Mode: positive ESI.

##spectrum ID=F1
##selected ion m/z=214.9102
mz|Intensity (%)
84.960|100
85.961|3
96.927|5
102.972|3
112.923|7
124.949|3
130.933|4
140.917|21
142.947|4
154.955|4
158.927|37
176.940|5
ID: Likely inorganic or metal-containing ion. Estimated probability 0.80. tR 41 s.

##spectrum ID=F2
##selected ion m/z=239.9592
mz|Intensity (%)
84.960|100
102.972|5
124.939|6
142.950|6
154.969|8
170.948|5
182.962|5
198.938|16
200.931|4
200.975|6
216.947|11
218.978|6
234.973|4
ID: Likely inorganic or metal-containing ion. Estimated probability 0.80. tR 41 s.

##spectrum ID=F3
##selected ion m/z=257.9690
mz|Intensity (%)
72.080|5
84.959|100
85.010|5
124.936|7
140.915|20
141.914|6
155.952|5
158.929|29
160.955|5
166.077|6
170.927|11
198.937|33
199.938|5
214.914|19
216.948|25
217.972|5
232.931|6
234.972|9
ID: Likely inorganic or metal-containing ion. Estimated probability 0.80. tR 42 s.

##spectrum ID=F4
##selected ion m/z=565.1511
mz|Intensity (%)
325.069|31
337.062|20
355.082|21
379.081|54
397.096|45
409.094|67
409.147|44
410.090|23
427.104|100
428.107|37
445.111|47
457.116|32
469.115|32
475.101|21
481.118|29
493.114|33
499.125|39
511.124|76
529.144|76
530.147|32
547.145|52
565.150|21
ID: Likely Isoschaftoside, O=c1cc(-c2ccc(O)cc2)oc2c(C3OC(CO)C(O)C(O)C3O)c(O)c(C3OCC(O)C(O)C3O)c(O)c12 or a close isomer (C26H28O14, [M+H]+). Class: Flavonoids. Estimated probability 0.89. tR 53 s.
Structure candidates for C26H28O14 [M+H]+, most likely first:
- 0.26 Isoschaftoside, O=c1cc(-c2ccc(O)cc2)oc2c(C3OC(CO)C(O)C(O)C3O)c(O)c(C3OCC(O)C(O)C3O)c(O)c12
- 0.25 Schaftoside, O=c1cc(-c2ccc(O)cc2)oc2c(C3OCC(O)C(O)C3O)c(O)c(C3OC(CO)C(O)C(O)C3O)c(O)c12
- 0.49 none of these
Peak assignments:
- 325.069 C18H13O6+
- 337.062 C8H17O14+
- 355.082 C19H15O7+
- 397.096 C14H21O13+
- 409.094 C15H21O13+
- 409.147 C20H25O9+
- 445.111 C22H21O10+
- 457.116 C23H21O10+
- 469.115 C24H21O10+
- 475.101 C26H19O9+
- 493.114 C26H21O10+
- 499.125 C25H23O11+
- 511.124 C26H23O11+
- 547.145 C26H27O13+
- 565.150 C26H29O14+ precursor

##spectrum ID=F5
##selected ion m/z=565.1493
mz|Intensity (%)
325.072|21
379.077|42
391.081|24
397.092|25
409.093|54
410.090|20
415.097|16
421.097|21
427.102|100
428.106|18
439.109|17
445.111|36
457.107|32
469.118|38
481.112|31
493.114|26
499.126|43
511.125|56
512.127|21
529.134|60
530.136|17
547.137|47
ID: C26H29O14+; most likely C26H28O14 as [M+H]+. No structure assigned. This scan alone may not settle the call. Estimated probability 0.85. tR 297 s.
Peak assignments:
- 325.072 C18H13O6+
- 397.092 C21H17O8+
- 409.093 C15H21O13+
- 415.097 C21H19O9+
- 421.097 C16H21O13+
- 427.102 C22H19O9+
- 439.109 C16H23O14+
- 445.111 C22H21O10+
- 457.107 C23H21O10+
- 469.118 C24H21O10+
- 481.112 C25H21O10+
- 493.114 C26H21O10+
- 499.126 C25H23O11+
- 511.125 C26H23O11+
- 529.134 C26H25O12+

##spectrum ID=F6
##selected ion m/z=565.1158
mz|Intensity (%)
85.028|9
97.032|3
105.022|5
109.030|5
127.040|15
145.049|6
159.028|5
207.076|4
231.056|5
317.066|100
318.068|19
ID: Best ion formula, uncertain: C25H25O15+. This scan alone may not settle the call. Estimated probability 0.61. tR 427 s.
Peak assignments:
- 85.028 C4H5O2+
- 109.030 C6H5O2+
- 127.040 C6H7O3+
- 145.049 C6H9O4+
- 159.028 C6H7O5+
- 317.066 C16H13O7+

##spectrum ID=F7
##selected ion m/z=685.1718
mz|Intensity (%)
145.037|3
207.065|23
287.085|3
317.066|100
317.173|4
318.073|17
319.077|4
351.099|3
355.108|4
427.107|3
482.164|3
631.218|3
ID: C33H33O16+; most likely C33H32O16 as [M+H]+. No structure assigned. Class: Flavonoids. Estimated probability 0.83. tR 436 s.
Peak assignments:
- 207.065 C11H11O4+
- 317.066 C16H13O7+
- 317.173 C19H25O4+

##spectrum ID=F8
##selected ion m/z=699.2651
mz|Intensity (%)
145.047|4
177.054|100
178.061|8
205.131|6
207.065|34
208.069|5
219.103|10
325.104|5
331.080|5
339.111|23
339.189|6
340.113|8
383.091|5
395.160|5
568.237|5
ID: Tentatively COc1cc(C=CC(=O)OCC2OC(Oc3ccc(CC4COC(c5ccc(O)c(OC)c5)C4CO)cc3OC)C(O)C(O)C2O)ccc1O or a related isomer (C36H42O14, [M+H]+). Class: Lignan glycosides. Estimated probability 0.52. tR 493 s.
Structure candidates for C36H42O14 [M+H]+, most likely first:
- 0.10 COc1cc(C=CC(=O)OCC2OC(OCC3C(Cc4ccc(O)c(OC)c4)COC3c3ccc(O)c(OC)c3)C(O)C(O)C2O)ccc1O
- 0.07 COc1cc(C=CC(=O)OCC2OC(OCC3C(CO)Cc4cc(OC)c(O)cc4C3c3ccc(O)c(OC)c3)C(O)C(O)C2O)ccc1O (in silico)
- 0.05 COc1cc(C=CC(=O)OCC2OC(Oc3ccc(CC4COC(c5ccc(O)c(OC)c5)C4CO)cc3OC)C(O)C(O)C2O)ccc1O
- 0.78 none of these
Peak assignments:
- 177.054 C10H9O3+
- 207.065 C11H11O4+
- 219.103 C13H15O3+
- 331.080 C17H15O7+
- 339.111 C16H19O8+
- 383.091 C24H15O5+
- 395.160 C27H23O3+

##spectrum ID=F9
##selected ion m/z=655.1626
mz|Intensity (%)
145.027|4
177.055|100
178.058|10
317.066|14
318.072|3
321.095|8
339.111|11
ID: Tentatively isorhamnetin 3-O-(6"-O-feruloyl)-glucoside, COc1cc(C=CC(=O)OCC2OC(Oc3c(-c4ccc(O)c(OC)c4)oc4cc(O)cc(O)c4c3=O)C(O)C(O)C2O)ccc1O or a related isomer (C32H30O15, [M+H]+). This scan alone may not settle the call. Estimated probability 0.51. tR 515 s.
Structure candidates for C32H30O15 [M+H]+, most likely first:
- 0.17 isorhamnetin 3-O-(6"-O-feruloyl)-glucoside, COc1cc(C=CC(=O)OCC2OC(Oc3c(-c4ccc(O)c(OC)c4)oc4cc(O)cc(O)c4c3=O)C(O)C(O)C2O)ccc1O
- 0.03 COc1cc(O)c2c(=O)c(OC3OC(COC(=O)C=Cc4ccc(O)c(OC)c4)C(O)C(O)C3O)c(-c3ccc(O)c(O)c3)oc2c1 (in silico)
- 0.80 none of these
Peak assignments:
- 145.027 C9H5O2+
- 177.055 C10H9O3+
- 317.066 C16H13O7+
- 321.095 C16H17O7+

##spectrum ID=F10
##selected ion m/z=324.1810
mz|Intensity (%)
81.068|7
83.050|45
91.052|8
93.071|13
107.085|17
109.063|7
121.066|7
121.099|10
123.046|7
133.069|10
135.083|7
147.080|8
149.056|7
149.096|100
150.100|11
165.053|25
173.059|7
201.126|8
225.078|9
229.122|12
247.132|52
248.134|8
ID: C17H26NO5+; most likely C17H22O5 as [M+NH4]+. No structure assigned. Estimated probability 0.77. tR 623 s.
Structure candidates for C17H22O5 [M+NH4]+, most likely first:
- 0.34 acetoxyanthecotulide, C=C1C(=O)OCC1C(C=C(C)CC(=O)C=C(C)C)OC(C)=O
- 0.21 CC=C(COC(C)=O)C(=O)OC1C=C(C=O)C(C)(C)C=C1C
- 0.03 C=C1C(=O)OCC1C(C=C(C)CCC=C(C)C=O)OC(C)=O
- 0.42 none of these
Peak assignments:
- 83.050 C5H7O+
- 93.071 C7H9+
- 107.085 C8H11+
- 109.063 C7H9O+
- 121.066 C8H9O+
- 147.080 C10H11O+
- 149.096 C10H13O+
- 165.053 C9H9O3+
- 173.059 C11H9O2+
- 201.126 C14H17O+
- 229.122 C15H17O2+
- 247.132 C15H19O3+

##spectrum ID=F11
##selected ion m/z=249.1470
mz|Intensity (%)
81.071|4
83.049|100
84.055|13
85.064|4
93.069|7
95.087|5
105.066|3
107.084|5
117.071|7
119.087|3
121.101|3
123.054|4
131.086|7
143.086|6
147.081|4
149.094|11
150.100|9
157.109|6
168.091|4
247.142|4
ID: Best ion formula, uncertain: C15H21O3+. Estimated probability 0.56. tR 664 s.
Peak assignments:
- 81.071 C6H9+
- 83.049 C5H7O+
- 85.064 C5H9O+
- 93.069 C7H9+
- 95.087 C7H11+
- 107.084 C8H11+
- 117.071 C9H9+
- 131.086 C10H11+
- 143.086 C11H11+
- 147.081 C10H11O+
- 149.094 C10H13O+

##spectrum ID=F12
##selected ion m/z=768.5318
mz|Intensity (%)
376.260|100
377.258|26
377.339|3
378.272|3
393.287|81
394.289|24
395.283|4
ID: Best ion formula, uncertain: C42H70N7O6+. This ion alone may not settle the call. Estimated probability 0.54. tR 771 s.

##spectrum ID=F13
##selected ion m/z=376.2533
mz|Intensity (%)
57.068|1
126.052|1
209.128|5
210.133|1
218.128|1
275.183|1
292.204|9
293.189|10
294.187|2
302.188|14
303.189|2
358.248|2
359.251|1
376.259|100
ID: [M+H]+ of C21H33N3O3, probably CC(C)(C)C(=O)Nc1cc(NC(=O)C(C)(C)C)cc(NC(=O)C(C)(C)C)c1. Class: Benzene and substituted derivatives. Estimated probability 0.75. tR 771 s.
Structure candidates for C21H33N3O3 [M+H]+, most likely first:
- 0.75 CC(C)(C)C(=O)Nc1cc(NC(=O)C(C)(C)C)cc(NC(=O)C(C)(C)C)c1
- 0.25 none of these
Peak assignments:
- 209.128 C11H17N2O2+
- 218.128 C12H16N3O+
- 294.187 C20H24NO+
- 302.188 C17H24N3O2+
- 358.248 C21H32N3O2+
- 376.259 C21H34N3O3+ precursor

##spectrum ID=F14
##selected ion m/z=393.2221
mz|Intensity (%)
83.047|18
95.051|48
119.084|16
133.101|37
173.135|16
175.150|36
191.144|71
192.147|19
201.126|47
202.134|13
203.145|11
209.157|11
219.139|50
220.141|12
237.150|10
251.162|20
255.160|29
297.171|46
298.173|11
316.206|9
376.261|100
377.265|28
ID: Best ion formula, uncertain: C22H33O6+. This ion alone may not settle the call. Estimated probability 0.75. tR 794 s.
Peak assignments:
- 83.047 C5H7O+
- 119.084 C9H11+
- 133.101 C10H13+
- 175.150 C13H19+
- 191.144 C13H19O+
- 201.126 C14H17O+
- 203.145 C14H19O+
- 219.139 C14H19O2+
- 237.150 C14H21O3+
- 251.162 C15H23O3+
- 255.160 C14H23O4+
- 297.171 C16H25O5+

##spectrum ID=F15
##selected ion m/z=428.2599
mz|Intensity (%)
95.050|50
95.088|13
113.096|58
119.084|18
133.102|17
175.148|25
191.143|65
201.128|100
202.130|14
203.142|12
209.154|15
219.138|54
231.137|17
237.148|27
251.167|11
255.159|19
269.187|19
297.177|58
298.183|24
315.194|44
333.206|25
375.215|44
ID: Ion formula C22H38NO7+; adduct and structure open. Class: Prenol lipids. This scan alone may not settle the call. Estimated probability 0.91. tR 795 s.
Peak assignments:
- 95.050 C6H7O+
- 113.096 C7H13O+
- 119.084 C9H11+
- 133.102 C10H13+
- 175.148 C13H19+
- 191.143 C13H19O+
- 201.128 C14H17O+
- 203.142 C14H19O+
- 209.154 C13H21O2+
- 219.138 C14H19O2+
- 231.137 C15H19O2+
- 237.148 C14H21O3+
- 255.159 C14H23O4+
- 269.187 C19H25O+
- 315.194 C20H27O3+
- 333.206 C20H29O4+
- 375.215 C22H31O5+

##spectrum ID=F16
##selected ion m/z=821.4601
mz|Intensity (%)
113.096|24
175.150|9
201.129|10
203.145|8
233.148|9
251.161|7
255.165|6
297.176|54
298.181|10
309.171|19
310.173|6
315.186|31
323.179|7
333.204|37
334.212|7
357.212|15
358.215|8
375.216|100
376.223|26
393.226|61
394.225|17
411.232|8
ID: Best ion formula, uncertain: C44H69O14+. Estimated probability 0.84. tR 796 s.
Peak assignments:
- 113.096 C7H13O+
- 201.129 C14H17O+
- 203.145 C14H19O+
- 309.171 C17H25O5+
- 323.179 C25H23+
- 333.204 C20H29O4+
- 357.212 C15H33O9+
- 375.216 C22H31O5+
- 393.226 C22H33O6+
- 411.232 C29H31O2+

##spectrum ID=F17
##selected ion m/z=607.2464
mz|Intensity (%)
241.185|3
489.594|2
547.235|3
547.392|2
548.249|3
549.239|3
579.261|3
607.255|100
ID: Best ion formula, uncertain: C32H40NaO10+. This scan alone may not settle the call. tR 1151 s.

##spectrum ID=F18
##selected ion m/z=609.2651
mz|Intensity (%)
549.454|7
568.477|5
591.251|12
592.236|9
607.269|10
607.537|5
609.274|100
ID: Best ion formula, uncertain: C32H42NaO10+. This scan alone may not settle the call. tR 1207 s.

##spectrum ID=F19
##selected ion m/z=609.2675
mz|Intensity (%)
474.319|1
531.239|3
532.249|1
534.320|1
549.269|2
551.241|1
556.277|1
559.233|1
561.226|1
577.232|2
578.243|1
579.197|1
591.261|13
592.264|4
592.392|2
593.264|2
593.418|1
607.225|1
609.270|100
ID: Best ion formula, uncertain: C32H42NaO10+. This scan alone may not settle the call. Estimated probability 0.78. tR 1239 s.
Peak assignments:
- 591.261 C32H40NaO9+
- 609.270 C32H42NaO10+ precursor

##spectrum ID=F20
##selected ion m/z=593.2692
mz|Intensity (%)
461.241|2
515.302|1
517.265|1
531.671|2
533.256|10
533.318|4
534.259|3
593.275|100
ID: Best ion formula, uncertain: C32H42NaO9+. This scan alone may not settle the call. tR 1299 s.

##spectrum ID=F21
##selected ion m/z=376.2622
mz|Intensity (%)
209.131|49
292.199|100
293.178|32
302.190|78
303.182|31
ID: Best ion formula, uncertain: C21H34N3O3+. This scan alone may not settle the call. Estimated probability 0.57. tR 1468 s.
Structure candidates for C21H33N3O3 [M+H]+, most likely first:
- 0.38 CC(C)(C)C(=O)Nc1cc(NC(=O)C(C)(C)C)cc(NC(=O)C(C)(C)C)c1
- 0.62 none of these
Peak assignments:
- 292.199 C16H26N3O2+

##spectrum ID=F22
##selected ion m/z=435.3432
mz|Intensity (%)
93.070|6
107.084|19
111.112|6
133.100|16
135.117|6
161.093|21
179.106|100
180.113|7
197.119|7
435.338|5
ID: C27H47O4+; most likely C27H46O4 as [M+H]+. No structure assigned. This scan alone may not settle the call. Estimated probability 0.88. tR 1475 s.
Structure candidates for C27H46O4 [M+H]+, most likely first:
- 0.42 3-O-palmitoylloliolide, CCCCCCCCCCCCCCCC(=O)OC1CC(C)(C)C2=CC(=O)OC2(C)C1
- 0.58 none of these
Peak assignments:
- 93.070 C7H9+
- 107.084 C8H11+
- 133.100 C10H13+
- 135.117 C10H15+
- 179.106 C11H15O2+
- 197.119 C11H17O3+

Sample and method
Organism or sample type: Eremophila yinnetharrensis
Acquired on: micrOTOF-Q II
Material: leaf extract
Setting: eremean
Phylogenetic clade: h10
Title: Plant tribe Myoporeae: 291 species and subspecies
